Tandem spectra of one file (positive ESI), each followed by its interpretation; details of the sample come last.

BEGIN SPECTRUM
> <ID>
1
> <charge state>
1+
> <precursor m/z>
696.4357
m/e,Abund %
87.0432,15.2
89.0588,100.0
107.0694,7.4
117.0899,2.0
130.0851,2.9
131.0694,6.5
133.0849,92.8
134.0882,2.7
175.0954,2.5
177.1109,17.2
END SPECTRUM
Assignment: Likely HO-PEG15-OH, OCCOCCOCCOCCOCCOCCOCCOCCOCCOCCOCCOCCOCCOCCOCCO (C30H62O16, [M+NH4]+). Class: Organooxygen compounds. Confidence 0.89. Retention 4.4 min.
Peak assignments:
m/z 87.0432 C4H7O2+
m/z 89.0588 C4H9O2+ (*CCOCCO)
m/z 107.0694 C4H11O3+ (*OCCOCCO)
m/z 131.0694 C6H11O3+
m/z 133.0849 C6H13O3+ (*CCOCCOCCO)
m/z 177.1109 C8H17O4+ (*CCOCCOCCOCCO)
Possible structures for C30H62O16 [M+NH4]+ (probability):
HO-PEG15-OH, OCCOCCOCCOCCOCCOCCOCCOCCOCCOCCOCCOCCOCCOCCOCCO: 0.89
something else: 0.11

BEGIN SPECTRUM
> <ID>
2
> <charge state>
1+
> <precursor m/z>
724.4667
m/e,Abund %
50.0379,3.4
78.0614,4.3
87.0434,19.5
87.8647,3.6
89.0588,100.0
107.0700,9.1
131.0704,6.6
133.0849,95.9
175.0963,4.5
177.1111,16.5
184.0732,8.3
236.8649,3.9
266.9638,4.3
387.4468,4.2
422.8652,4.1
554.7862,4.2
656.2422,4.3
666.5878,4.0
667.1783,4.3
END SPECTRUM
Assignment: Tentative composition C32H70NO16+. Confidence 0.59. Retention 4.5 min.
Peak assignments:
m/z 87.0434 C4H7O2+
m/z 89.0588 C4H9O2+
m/z 107.0700 C4H11O3+
m/z 133.0849 C6H13O3+
m/z 177.1111 C8H17O4+
Possible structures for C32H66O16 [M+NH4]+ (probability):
OCCOCCOCCOCCOCCOCCOCCOCCCCOCCOCCOCCOCCOCCOCCOCCO (in silico): 0.11
CCOCCOCCOCCOCCOCCOCCOCCOCCOCCOCCOCCOCCOCCOCCOCCO: 0.04
something else: 0.85

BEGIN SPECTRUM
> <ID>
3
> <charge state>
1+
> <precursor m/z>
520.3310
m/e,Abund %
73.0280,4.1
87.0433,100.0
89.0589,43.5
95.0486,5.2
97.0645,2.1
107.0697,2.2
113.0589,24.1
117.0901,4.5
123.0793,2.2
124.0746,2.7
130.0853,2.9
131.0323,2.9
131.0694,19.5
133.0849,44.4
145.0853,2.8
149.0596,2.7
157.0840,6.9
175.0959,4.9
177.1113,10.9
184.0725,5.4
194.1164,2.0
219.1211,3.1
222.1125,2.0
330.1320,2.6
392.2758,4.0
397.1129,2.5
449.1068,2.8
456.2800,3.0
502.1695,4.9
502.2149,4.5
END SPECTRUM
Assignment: [M+NH4]+ of C22H46O12; best candidate, uncertain: undecaethylene glycol, OCCOCCOCCOCCOCCOCCOCCOCCOCCOCCOCCO. Class: Organooxygen compounds. Confidence 0.69. Retention 4.5 min.
Peak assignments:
m/z 73.0280 C3H5O2+
m/z 87.0433 C4H7O2+
m/z 89.0589 C4H9O2+
m/z 95.0486 C6H7O+
m/z 113.0589 C6H9O2+
m/z 117.0901 C6H13O2+
m/z 131.0694 C6H11O3+
m/z 133.0849 C6H13O3+
m/z 157.0840 C8H13O3+
m/z 175.0959 C8H15O4+
m/z 177.1113 C8H17O4+
Possible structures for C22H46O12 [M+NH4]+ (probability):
undecaethylene glycol, OCCOCCOCCOCCOCCOCCOCCOCCOCCOCCOCCO: 0.69
something else: 0.31

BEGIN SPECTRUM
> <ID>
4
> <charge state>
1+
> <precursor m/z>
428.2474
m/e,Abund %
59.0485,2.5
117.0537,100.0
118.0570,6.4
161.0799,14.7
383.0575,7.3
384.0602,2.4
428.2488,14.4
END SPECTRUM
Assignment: Likely formula C18H34O10 ([M+NH4]+, ion C18H38NO10+). Confidence 0.79. Retention 4.5 min.
Peak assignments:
m/z 117.0537 C5H9O3+
m/z 161.0799 C7H13O4+
m/z 428.2488 C18H38NO10+ precursor
Possible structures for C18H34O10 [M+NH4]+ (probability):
CCOC(=O)CCOCCOCCOCCOCCOCCOCC(=O)OC: 0.51
something else: 0.49

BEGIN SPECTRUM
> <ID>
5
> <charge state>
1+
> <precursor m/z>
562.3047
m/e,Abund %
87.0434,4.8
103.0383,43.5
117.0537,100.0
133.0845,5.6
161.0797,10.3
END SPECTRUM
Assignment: [M+NH4]+ of C23H44O14; best candidate, uncertain: COC(=O)COCCOCCOCCOCCOCCOCCOCCOCCOCCOCC(=O)O. Confidence 0.62. Retention 4.6 min.
Peak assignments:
m/z 87.0434 C4H7O2+
m/z 103.0383 C4H7O3+
m/z 117.0537 C5H9O3+
m/z 133.0845 C6H13O3+
m/z 161.0797 C7H13O4+
Possible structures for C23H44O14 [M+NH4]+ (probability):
COC(=O)COCCOCCOCCOCCOCCOCCOCCOCCOCCOCC(=O)O: 0.62
something else: 0.38

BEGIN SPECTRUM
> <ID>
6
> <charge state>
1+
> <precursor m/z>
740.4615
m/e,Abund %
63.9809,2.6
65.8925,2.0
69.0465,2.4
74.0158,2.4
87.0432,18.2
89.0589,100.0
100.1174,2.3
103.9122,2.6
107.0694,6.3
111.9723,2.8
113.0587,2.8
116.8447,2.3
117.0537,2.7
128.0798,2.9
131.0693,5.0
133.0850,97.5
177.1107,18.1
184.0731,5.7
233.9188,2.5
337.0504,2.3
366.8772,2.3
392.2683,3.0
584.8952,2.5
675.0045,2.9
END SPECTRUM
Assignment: Likely HO-PEG16-OH, OCCOCCOCCOCCOCCOCCOCCOCCOCCOCCOCCOCCOCCOCCOCCOCCO (C32H66O17, [M+NH4]+). Confidence 0.82. Retention 4.6 min.
Peak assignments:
m/z 87.0432 C4H7O2+
m/z 89.0589 C4H9O2+ (*CCOCCO)
m/z 107.0694 C4H11O3+ (*OCCOCCO)
m/z 131.0693 C6H11O3+
m/z 133.0850 C6H13O3+ (*CCOCCOCCO)
m/z 177.1107 C8H17O4+ (*CCOCCOCCOCCO)
Possible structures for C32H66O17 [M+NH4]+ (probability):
HO-PEG16-OH, OCCOCCOCCOCCOCCOCCOCCOCCOCCOCCOCCOCCOCCOCCOCCOCCO: 0.82
something else: 0.18

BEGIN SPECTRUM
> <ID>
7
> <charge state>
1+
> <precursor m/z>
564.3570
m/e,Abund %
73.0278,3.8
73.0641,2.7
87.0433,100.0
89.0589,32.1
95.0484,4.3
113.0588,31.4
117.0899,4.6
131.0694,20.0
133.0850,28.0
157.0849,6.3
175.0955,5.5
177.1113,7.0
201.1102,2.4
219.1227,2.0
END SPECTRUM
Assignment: Likely dodecaethylene glycol, OCCOCCOCCOCCOCCOCCOCCOCCOCCOCCOCCOCCO (C24H50O13, [M+NH4]+). Class: Organooxygen compounds. Confidence 0.86. Retention 4.6 min.
Peak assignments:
m/z 87.0433 C4H7O2+
m/z 89.0589 C4H9O2+ (*CCOCCO)
m/z 95.0484 C6H7O+
m/z 113.0588 C6H9O2+
m/z 117.0899 C6H13O2+
m/z 131.0694 C6H11O3+
m/z 133.0850 C6H13O3+ (*CCOCCOCCO)
m/z 157.0849 C8H13O3+
m/z 175.0955 C8H15O4+
m/z 177.1113 C8H17O4+ (*CCOCCOCCOCCO)
Possible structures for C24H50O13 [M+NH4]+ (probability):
dodecaethylene glycol, OCCOCCOCCOCCOCCOCCOCCOCCOCCOCCOCCOCCO: 0.86
something else: 0.14

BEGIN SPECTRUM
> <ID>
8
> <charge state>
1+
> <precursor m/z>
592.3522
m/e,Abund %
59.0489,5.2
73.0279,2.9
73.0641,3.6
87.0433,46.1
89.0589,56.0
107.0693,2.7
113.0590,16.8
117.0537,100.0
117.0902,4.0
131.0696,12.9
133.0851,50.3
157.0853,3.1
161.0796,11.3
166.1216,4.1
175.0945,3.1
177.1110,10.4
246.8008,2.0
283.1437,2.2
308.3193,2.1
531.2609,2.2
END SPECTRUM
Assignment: Likely COC(=O)COCCOCCOCCOCCOCCOCCOCCOCCOCCOCCOCCO (C25H50O14, [M+NH4]+). Confidence 0.72. Retention 4.6 min.
Peak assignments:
m/z 59.0489 C3H7O+
m/z 87.0433 C4H7O2+
m/z 89.0589 C4H9O2+ (*CCOCCO)
m/z 113.0590 C6H9O2+
m/z 117.0537 C5H9O3+
m/z 131.0696 C6H11O3+
m/z 133.0851 C6H13O3+ (*CCOCCOCCO)
m/z 161.0796 C7H13O4+
m/z 166.1216 C10H16NO+
m/z 177.1110 C8H17O4+ (*CCOCCOCCOCCO)
Possible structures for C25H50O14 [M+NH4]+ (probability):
COC(=O)COCCOCCOCCOCCOCCOCCOCCOCCOCCOCCOCCO: 0.72
something else: 0.28

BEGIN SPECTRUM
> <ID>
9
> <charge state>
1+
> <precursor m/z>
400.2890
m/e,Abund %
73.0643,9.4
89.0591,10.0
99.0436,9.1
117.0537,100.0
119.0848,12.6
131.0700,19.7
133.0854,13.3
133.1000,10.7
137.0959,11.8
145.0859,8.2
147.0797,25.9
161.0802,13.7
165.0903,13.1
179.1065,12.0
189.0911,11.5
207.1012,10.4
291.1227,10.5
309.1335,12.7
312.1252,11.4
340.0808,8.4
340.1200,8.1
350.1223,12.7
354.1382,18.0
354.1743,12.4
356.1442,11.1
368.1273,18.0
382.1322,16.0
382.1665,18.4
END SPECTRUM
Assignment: Tentative composition C18H42NO8+. Another ion of the same compound would help confirm this. Confidence 0.65. Retention 4.7 min.
Peak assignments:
m/z 73.0643 C4H9O+
m/z 89.0591 C4H9O2+
m/z 99.0436 C5H7O2+
m/z 117.0537 C5H9O3+
m/z 119.0848 C9H11+
m/z 131.0700 C6H11O3+
m/z 133.0854 C6H13O3+
m/z 133.1000 C10H13+
m/z 137.0959 C9H13O+
m/z 147.0797 C10H11O+
m/z 161.0802 C7H13O4+
m/z 165.0903 C10H13O2+

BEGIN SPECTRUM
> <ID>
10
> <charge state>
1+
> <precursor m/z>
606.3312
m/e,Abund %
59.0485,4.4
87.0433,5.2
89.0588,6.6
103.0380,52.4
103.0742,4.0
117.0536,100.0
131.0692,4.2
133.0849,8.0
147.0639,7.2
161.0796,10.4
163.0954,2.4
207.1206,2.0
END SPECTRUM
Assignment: Likely COC(=O)COCCOCCOCCOCCOCCOCCOCCOCCOCCOCCOCC(=O)O (C25H48O15, [M+NH4]+). Confidence 0.71. Retention 4.7 min.
Peak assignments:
m/z 59.0485 C3H7O+
m/z 87.0433 C4H7O2+
m/z 89.0588 C4H9O2+
m/z 103.0380 C4H7O3+
m/z 103.0742 C5H11O2+
m/z 117.0536 C5H9O3+ (*CCOCC(=O)OC)
m/z 131.0692 C6H11O3+
m/z 133.0849 C6H13O3+
m/z 147.0639 C6H11O4+
m/z 161.0796 C7H13O4+ (*CCOCCOCC(=O)OC)
Possible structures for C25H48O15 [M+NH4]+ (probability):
COC(=O)COCCOCCOCCOCCOCCOCCOCCOCCOCCOCCOCC(=O)O: 0.71
something else: 0.29

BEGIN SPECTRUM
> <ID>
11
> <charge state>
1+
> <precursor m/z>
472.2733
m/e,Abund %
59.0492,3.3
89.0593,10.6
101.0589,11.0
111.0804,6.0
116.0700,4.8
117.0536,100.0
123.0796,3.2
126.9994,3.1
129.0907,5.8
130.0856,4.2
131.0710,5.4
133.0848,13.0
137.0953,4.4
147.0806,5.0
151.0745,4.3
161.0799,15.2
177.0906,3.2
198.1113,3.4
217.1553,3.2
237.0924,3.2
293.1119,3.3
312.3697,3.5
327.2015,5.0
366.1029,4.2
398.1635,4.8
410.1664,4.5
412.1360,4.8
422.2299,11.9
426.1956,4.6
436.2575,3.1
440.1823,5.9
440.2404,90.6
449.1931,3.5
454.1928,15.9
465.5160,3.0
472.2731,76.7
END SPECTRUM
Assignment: Likely formula C20H38O11 ([M+NH4]+, ion C20H42NO11+). A better scan would help confirm this. Confidence 0.79. Retention 4.8 min.
Peak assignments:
m/z 89.0593 C4H9O2+
m/z 101.0589 C5H9O2+
m/z 111.0804 C7H11O+
m/z 117.0536 C5H9O3+
m/z 129.0907 C7H13O2+
m/z 133.0848 C6H13O3+
m/z 137.0953 C9H13O+
m/z 151.0745 C9H11O2+
m/z 161.0799 C7H13O4+
m/z 472.2731 C20H42NO11+ precursor
Possible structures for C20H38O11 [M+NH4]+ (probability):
CCOC(=O)CCOCCOCCOCCOCCOCCOCCOCC(=O)OC: 0.32
COC(=O)CCOCCOCCOCCOCCOCCOCCOCCC(=O)OC: 0.03
something else: 0.65

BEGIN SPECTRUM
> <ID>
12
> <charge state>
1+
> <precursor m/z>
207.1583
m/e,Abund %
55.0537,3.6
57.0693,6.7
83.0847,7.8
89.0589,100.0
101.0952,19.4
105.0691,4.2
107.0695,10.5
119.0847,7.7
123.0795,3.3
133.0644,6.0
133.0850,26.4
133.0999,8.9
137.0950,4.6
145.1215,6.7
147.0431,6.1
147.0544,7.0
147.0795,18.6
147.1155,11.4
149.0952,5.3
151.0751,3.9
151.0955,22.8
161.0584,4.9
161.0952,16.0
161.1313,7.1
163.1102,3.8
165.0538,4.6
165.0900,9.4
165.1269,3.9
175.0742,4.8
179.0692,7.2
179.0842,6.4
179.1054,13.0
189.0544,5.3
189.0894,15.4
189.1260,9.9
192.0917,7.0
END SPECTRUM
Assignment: [M+H]+ of C10H22O4; best candidate, uncertain: Triethylene glycol monobutyl ether, CCCCOCCOCCOCCO. Confidence 0.64. Retention 4.8 min.
Peak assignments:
m/z 57.0693 C4H9+
m/z 83.0847 C6H11+
m/z 89.0589 C4H9O2+
m/z 101.0952 C6H13O+
m/z 105.0691 C8H9+
m/z 107.0695 C4H11O3+
m/z 119.0847 C9H11+ (CH12O4 lost)
m/z 133.0850 C6H13O3+ (C4H10O lost)
m/z 137.0950 C9H13O+ (CH10O3 lost)
m/z 145.1215 C8H17O2+ (C2H6O2 lost)
m/z 151.0955 C6H15O4+ (C4H8 lost)
Possible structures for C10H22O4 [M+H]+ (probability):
Triethylene glycol monobutyl ether, CCCCOCCOCCOCCO: 0.64
something else: 0.36

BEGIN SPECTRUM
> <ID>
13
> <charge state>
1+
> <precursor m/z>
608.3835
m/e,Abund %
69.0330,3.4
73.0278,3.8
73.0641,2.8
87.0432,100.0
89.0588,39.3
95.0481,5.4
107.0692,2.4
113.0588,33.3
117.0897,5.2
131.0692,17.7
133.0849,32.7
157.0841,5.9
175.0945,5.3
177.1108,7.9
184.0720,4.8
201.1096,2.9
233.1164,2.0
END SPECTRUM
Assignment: Likely HO-PEG13-OH, OCCOCCOCCOCCOCCOCCOCCOCCOCCOCCOCCOCCOCCO (C26H54O14, [M+NH4]+). Class: Organooxygen compounds. Confidence 0.78. Retention 4.8 min.
Peak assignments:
m/z 87.0432 C4H7O2+
m/z 89.0588 C4H9O2+ (*CCOCCO)
m/z 95.0481 C6H7O+
m/z 113.0588 C6H9O2+
m/z 117.0897 C6H13O2+
m/z 131.0692 C6H11O3+
m/z 133.0849 C6H13O3+ (*CCOCCOCCO)
m/z 157.0841 C8H13O3+
m/z 175.0945 C8H15O4+
m/z 177.1108 C8H17O4+ (*CCOCCOCCOCCO)
Possible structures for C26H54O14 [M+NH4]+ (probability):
HO-PEG13-OH, OCCOCCOCCOCCOCCOCCOCCOCCOCCOCCOCCOCCOCCO: 0.78
something else: 0.22

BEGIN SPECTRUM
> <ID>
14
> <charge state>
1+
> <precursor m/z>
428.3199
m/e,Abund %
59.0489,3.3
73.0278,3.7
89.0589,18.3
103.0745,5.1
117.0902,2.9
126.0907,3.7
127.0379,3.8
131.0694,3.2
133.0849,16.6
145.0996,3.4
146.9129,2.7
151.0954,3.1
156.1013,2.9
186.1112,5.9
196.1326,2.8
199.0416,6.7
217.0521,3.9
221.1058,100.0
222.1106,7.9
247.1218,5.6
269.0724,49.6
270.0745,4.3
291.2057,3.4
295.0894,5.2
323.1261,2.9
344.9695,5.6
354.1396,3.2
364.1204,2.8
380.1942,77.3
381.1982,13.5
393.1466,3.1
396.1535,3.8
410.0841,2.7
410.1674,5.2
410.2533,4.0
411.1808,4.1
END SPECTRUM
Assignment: Tentative composition C20H46NO8+. The call may need more than this one scan. Retention 4.8 min.

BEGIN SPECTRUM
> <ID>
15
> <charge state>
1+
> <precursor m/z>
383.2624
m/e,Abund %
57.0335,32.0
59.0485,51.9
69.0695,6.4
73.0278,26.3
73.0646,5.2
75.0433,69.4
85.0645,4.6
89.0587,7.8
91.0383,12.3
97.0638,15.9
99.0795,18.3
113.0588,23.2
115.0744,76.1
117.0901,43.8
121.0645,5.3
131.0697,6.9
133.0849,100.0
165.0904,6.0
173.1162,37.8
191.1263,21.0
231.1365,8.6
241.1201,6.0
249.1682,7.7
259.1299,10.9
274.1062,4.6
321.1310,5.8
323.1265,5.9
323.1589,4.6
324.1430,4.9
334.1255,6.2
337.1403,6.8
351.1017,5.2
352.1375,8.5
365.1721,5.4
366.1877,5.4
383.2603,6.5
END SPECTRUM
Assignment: Tentatively CC(O)COC(C)COCC(COCC(C)OC(C)CO)OCC(C)O or a related isomer (C18H38O8, [M+H]+). Class: Organooxygen compounds. Confidence 0.50. Retention 4.8 min.
Peak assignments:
m/z 57.0335 C3H5O+
m/z 59.0485 C3H7O+
m/z 69.0695 C5H9+
m/z 73.0278 C3H5O2+
m/z 73.0646 C4H9O+
m/z 75.0433 C3H7O2+
m/z 85.0645 C5H9O+
m/z 89.0587 C4H9O2+
m/z 91.0383 C3H7O3+
m/z 97.0638 C6H9O+
m/z 99.0795 C6H11O+
m/z 113.0588 C6H9O2+
m/z 115.0744 C6H11O2+
m/z 117.0901 C6H13O2+
m/z 121.0645 C8H9O+
m/z 131.0697 C6H11O3+
m/z 133.0849 C6H13O3+
m/z 165.0904 C10H13O2+
m/z 173.1162 C9H17O3+
m/z 191.1263 C9H19O4+
m/z 249.1682 C12H25O5+
m/z 383.2603 C18H39O8+ precursor

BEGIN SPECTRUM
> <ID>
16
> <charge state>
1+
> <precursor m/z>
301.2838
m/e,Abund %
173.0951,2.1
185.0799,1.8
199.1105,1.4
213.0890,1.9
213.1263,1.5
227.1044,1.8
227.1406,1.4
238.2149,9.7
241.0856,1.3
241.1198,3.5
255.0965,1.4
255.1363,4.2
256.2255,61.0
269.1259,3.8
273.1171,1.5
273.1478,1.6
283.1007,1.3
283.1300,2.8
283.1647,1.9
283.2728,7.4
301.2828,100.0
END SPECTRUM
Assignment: Tentative composition C17H37N2O2+. Confidence 0.81. Retention 4.9 min.
Peak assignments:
m/z 238.2149 C15H28NO+ (C2H9NO lost)
m/z 256.2255 C15H30NO2+ (C2H7N lost)
m/z 283.2728 C17H35N2O+ (H2O lost)
m/z 301.2828 C17H37N2O2+ precursor

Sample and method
Source given for the study: environmental samples
Instrument: LTQ Orbitrap Elite
Material: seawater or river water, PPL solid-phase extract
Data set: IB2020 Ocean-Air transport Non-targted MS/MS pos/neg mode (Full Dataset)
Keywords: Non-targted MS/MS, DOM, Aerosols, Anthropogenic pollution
